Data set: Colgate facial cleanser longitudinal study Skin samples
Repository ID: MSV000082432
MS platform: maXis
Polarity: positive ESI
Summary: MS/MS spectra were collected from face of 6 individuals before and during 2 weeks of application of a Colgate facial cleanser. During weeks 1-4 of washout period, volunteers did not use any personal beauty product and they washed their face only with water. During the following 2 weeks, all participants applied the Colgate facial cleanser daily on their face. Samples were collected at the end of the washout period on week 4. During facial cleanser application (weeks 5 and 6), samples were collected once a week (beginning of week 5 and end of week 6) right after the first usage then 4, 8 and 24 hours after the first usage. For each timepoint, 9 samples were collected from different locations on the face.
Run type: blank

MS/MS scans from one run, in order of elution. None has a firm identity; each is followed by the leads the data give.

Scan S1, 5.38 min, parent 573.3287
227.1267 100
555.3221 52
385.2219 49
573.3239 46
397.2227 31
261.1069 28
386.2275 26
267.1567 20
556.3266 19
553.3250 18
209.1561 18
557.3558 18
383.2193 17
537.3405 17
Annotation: Mass differences fit HF to 553.3250.

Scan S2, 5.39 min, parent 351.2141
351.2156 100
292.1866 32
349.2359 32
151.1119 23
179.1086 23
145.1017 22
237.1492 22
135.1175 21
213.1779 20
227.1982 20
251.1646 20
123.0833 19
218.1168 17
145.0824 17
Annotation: Fragments with one fitting formula: 145.1017 C11H13+, 135.1175 C10H15+.

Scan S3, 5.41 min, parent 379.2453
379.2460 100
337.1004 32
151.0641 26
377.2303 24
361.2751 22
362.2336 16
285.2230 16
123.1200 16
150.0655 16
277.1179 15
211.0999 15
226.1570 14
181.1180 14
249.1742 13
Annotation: Not annotated.

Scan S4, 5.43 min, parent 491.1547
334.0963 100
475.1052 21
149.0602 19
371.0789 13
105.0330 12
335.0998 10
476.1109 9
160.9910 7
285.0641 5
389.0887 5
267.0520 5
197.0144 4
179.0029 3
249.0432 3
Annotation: Tentative composition C24H27O11+. A better scan would help confirm this. Some main peaks are unassigned, so the spectrum may be mixed.

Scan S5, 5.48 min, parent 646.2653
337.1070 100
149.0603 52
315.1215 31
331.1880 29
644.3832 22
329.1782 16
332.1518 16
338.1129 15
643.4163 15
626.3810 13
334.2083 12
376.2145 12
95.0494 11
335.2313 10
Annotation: Tentatively Diethylene glycol dibenzoate, O=C(OCCOCCOC(=O)c1ccccc1)c1ccccc1 (C18H18O5, [2M+NH4]+). Another ion of the same compound would help confirm this. Estimated probability 0.55.
Peaks: m/z 95.0494 C6H7O+; m/z 149.0603 C9H9O2+; m/z 315.1215 C18H19O5+; m/z 331.1880 C20H27O4+; m/z 337.1070 C20H17O5+

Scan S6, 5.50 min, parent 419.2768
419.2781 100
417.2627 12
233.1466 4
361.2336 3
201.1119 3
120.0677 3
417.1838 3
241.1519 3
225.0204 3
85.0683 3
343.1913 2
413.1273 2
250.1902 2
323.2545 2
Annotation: Tentative composition C25H39O5+. A better scan would help confirm this.

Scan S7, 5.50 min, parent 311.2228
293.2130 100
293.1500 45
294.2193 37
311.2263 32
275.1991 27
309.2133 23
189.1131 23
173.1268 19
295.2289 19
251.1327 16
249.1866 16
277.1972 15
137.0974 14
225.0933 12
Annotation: Tentative composition C18H31O4+.

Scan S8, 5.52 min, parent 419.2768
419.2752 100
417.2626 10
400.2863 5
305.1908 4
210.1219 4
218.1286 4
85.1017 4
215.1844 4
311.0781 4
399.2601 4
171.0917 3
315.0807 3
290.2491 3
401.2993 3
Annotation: Tentative composition C25H39O5+. A better scan would help confirm this.

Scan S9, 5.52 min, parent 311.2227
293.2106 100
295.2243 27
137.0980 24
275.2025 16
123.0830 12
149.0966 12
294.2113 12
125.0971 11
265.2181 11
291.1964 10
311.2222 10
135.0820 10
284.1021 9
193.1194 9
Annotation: Tentative composition C18H31O4+. Estimated probability 0.82.
Peaks: m/z 125.0971 C8H13O+; m/z 149.0966 C10H13O+; m/z 293.2106 C18H29O3+ (loss of H2O); m/z 311.2222 C18H31O4+ (precursor)

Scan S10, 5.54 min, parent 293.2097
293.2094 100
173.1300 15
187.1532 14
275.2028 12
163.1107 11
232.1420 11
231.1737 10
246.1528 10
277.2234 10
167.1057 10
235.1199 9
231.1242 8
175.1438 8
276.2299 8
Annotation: Tentative composition C18H29O3+. A better scan would help confirm this.

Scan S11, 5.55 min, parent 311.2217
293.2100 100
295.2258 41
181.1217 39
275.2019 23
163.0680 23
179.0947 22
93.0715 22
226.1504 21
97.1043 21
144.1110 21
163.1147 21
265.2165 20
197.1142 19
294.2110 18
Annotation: Mass differences fit H2O to 293.2100, 2 H2O to 275.2019, CH2O2 to 265.2165. Candidate ion formulas, none certain: C18H31O4+ (33% of fragment height). Under C18H31O4+: fragments: 293.2100 C18H29O3+, 275.2019 C18H27O2+, 265.2165 C17H29O2+, 181.1217 C11H17O2+.

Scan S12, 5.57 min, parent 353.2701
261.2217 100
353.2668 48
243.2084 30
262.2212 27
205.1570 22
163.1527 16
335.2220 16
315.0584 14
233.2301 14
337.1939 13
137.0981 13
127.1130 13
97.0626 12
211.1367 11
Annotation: Composition C21H37O4+; not identified further. A better scan would help confirm this.

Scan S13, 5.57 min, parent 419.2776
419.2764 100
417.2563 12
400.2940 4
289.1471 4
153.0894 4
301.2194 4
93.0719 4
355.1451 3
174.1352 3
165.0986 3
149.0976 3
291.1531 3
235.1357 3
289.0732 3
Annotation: Tentative composition C25H39O5+. A better scan would help confirm this.

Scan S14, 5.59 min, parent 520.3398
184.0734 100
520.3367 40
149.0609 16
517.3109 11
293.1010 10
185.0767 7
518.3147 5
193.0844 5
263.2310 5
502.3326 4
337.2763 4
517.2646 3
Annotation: Tentatively the lipid LPC 18:2 (C26H50NO7P, [M+H]+). Estimated probability 0.57.
Peaks: m/z 184.0734 C5H15NO4P+; m/z 193.0844 C11H13O3+; m/z 520.3367 C26H51NO7P+ (precursor)

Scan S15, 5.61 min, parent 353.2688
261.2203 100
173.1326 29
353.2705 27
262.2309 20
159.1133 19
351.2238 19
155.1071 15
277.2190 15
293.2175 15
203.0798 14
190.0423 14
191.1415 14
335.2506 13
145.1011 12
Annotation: Tentative composition C21H37O4+. Estimated probability 0.59.
Peaks: m/z 145.1011 C11H13+; m/z 155.1071 C9H15O2+; m/z 173.1326 C13H17+; m/z 191.1415 C13H19O+; m/z 261.2203 C18H29O+ (loss of C3H8O3); m/z 353.2705 C21H37O4+ (precursor)

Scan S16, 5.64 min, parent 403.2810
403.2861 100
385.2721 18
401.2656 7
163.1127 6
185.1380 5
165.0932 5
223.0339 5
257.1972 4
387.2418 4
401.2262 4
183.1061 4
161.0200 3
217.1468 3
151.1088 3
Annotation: Mass differences fit H2O to 385.2721. Fragments with one fitting formula: 163.1127 C11H15O+.

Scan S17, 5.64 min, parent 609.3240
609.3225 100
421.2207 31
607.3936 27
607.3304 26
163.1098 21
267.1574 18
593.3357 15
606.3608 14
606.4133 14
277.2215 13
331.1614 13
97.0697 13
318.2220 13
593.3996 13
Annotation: Tentative composition C30H50NaO11+. Another ion of the same compound would help confirm this.

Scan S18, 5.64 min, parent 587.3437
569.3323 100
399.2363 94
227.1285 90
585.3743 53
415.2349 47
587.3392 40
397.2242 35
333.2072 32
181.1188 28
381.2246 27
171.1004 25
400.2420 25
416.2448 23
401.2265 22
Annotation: Tentative composition C30H51O11+.
Peaks: m/z 171.1004 C9H15O3+; m/z 227.1285 C12H19O4+; m/z 333.2072 C20H29O4+; m/z 381.2246 C21H33O6+; m/z 397.2242 C21H33O7+; m/z 399.2363 C21H35O7+; m/z 415.2349 C21H35O8+; m/z 569.3323 C30H49O10+ (loss of H2O); m/z 587.3392 C30H51O11+ (precursor)

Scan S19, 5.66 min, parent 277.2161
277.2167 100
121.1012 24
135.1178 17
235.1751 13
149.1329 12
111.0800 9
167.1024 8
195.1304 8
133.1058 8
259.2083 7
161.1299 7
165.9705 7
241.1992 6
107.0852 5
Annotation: Composition C18H29O2+; not identified further.

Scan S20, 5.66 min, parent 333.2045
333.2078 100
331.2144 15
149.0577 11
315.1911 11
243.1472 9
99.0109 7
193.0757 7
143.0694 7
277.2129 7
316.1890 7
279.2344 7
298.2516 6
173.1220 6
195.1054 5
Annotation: Tentative composition C20H29O4+. A better scan would help confirm this.

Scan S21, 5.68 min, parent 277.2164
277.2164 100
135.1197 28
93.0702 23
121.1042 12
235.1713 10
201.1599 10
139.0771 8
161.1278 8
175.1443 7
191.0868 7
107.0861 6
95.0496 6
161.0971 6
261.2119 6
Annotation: Tentative composition C18H29O2+.

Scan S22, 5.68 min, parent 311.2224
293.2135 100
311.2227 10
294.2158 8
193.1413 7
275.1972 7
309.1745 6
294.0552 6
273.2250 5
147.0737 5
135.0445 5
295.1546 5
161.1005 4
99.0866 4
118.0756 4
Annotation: Composition C18H31O4+; not identified further. A better scan would help confirm this.

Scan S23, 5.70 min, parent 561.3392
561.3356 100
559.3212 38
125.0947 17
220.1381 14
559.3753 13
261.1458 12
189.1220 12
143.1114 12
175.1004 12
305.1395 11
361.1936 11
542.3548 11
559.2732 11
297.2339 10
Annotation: No annotation.

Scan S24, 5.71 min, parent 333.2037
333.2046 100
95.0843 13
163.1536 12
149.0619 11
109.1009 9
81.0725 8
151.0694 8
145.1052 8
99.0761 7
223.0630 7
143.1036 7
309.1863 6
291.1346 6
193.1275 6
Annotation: Tentative composition C20H29O4+. A better scan would help confirm this.

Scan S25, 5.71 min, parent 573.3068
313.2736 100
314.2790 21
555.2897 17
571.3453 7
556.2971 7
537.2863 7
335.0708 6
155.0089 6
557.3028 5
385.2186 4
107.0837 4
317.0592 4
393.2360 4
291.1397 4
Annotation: Tentatively the lipid LPI 16:0 (C25H49O12P, [M+H]+). A better scan would help confirm this. Estimated probability 0.57.
Peaks: m/z 155.0089 C3H8O5P+; m/z 313.2736 C19H37O3+; m/z 335.0708 C9H20O11P+; m/z 555.2897 C25H48O11P+ (loss of H2O)

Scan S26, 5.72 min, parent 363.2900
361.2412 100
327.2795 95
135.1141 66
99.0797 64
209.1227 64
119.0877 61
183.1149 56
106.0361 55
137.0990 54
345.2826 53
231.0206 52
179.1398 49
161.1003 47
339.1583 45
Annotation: Tentative composition C23H39O3+. A better scan would help confirm this. Some main peaks are unassigned, so the spectrum may be mixed.

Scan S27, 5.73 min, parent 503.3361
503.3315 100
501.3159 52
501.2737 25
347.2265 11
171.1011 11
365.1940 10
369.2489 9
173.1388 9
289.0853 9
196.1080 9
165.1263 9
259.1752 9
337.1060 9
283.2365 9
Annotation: Tentative composition C28H48NaO6+. A better scan would help confirm this.

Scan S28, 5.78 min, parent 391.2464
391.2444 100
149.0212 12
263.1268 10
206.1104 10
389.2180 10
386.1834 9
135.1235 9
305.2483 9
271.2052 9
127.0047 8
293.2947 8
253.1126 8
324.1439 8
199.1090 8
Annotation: Tentative composition C21H36NaO5+. Another ion of the same compound would help confirm this.

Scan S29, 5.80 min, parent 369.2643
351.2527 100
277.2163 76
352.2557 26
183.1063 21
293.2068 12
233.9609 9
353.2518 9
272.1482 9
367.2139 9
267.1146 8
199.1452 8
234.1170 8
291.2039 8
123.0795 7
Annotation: Tentative composition C21H37O5+. Estimated probability 0.57.
Peaks: m/z 123.0795 C8H11O+; m/z 277.2163 C18H29O2+ (loss of C3H8O3); m/z 351.2527 C21H35O4+ (loss of H2O)
